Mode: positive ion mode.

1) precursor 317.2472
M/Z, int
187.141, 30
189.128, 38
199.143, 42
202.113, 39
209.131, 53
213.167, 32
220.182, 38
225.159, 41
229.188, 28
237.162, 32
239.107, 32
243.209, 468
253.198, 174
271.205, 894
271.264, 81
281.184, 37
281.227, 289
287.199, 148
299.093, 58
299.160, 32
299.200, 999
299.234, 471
Ion formula probably C21H33O2+. RT 17.0 min.
Candidates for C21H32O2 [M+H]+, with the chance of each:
- 5beta-pregnan-3,20-dione, CC(=O)C1CCC2C3CCC4CC(=O)CCC4(C)C3CCC12C: 0.11
- pregnenolone, CC(=O)C1CCC2C3CC=C4CC(O)CCC4(C)C3CCC12C: 0.08
- something else: 0.81
Annotated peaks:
- 287.199 C19H27O2+ (loss of C2H6)
- 281.227 C21H29+ (loss of 2 H2O)
- 271.205 C19H27O+ (loss of C2H6O)
- 253.198 C19H25+ (loss of C2H8O2)
- 243.209 C18H27+ (loss of C3H6O2)

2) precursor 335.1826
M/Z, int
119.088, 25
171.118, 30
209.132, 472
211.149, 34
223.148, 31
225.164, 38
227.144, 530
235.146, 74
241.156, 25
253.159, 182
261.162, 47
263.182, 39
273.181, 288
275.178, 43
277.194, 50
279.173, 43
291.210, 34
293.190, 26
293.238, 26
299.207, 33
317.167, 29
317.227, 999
C17H28NaO5+; most likely C17H28O5 as [M+Na]+. No structure assigned. Another ion of the same compound would help confirm this. RT 17.1 min.
Annotated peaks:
- 273.181 C16H26NaO2+ (loss of CH2O3)
- 227.144 C16H19O+

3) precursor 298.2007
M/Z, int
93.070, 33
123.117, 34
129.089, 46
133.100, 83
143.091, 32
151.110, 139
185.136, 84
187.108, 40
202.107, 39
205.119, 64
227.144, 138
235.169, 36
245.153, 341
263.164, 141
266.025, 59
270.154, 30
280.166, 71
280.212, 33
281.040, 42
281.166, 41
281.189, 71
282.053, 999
Ion formula probably C16H28NO4+. Another ion of the same compound would help confirm this. RT 17.0 min.

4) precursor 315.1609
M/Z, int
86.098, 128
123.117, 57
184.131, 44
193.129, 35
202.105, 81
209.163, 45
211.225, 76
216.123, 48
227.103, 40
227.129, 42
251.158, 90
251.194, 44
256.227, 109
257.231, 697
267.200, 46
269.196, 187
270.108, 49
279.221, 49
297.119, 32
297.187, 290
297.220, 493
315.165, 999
Ion formula probably C19H24ClN2+. RT 17.0 min.

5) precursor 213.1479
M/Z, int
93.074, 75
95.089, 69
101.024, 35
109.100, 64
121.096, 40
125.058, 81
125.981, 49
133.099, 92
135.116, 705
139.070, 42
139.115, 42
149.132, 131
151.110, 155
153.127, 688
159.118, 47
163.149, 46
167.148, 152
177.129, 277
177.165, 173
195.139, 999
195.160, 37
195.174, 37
Precursor loses H2O to 195.139, 2 H2O to 177.129, C2H4O2 to 153.127, CH2O2 + H2O to 149.132. Formula candidates: C12H21O3+ 0.95. Assuming C12H21O3+: main product ions: 195.139 C12H19O2+, 177.129 C12H17O+, 159.118 C12H15+, 153.127 C10H17O+, 149.132 C11H17+, 135.116 C10H15+. RT 17.1 min.

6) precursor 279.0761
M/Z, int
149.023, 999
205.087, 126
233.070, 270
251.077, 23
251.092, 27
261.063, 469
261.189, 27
Precursor loses CH2O2 to 233.070. Formula candidates: C12H17NaO4P+ 0.10. RT 17.0 min.

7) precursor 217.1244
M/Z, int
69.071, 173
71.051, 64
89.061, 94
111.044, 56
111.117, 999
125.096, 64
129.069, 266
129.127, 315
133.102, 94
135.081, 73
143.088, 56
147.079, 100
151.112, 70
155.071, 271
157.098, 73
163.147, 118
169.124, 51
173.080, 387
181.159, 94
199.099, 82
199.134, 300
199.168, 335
Low-mass fragments fit 133.102 C10H13+, 111.117 C8H15+, 71.051 C4H7O+, 69.071 C5H9+. RT 17.0 min.

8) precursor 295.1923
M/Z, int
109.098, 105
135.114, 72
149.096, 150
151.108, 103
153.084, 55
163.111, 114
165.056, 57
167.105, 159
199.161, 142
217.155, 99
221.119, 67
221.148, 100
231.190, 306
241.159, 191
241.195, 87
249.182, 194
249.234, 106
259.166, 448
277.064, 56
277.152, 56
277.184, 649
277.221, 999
Ion formula probably C17H27O4+. Another ion of the same compound would help confirm this. Much of the strong signal is not assigned to this ion. RT 17.1 min.

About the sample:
Source: Aspergillus sydowii
Instrument: TripleTOF 5600
Material: culture supernatant
Time: 4 days
Method: TripleTOF 5600+ positive, Phenyl-Hexyl nanoLC
Strain: EXF-12860
Treatment: 1 M NaCl (optimal)
Data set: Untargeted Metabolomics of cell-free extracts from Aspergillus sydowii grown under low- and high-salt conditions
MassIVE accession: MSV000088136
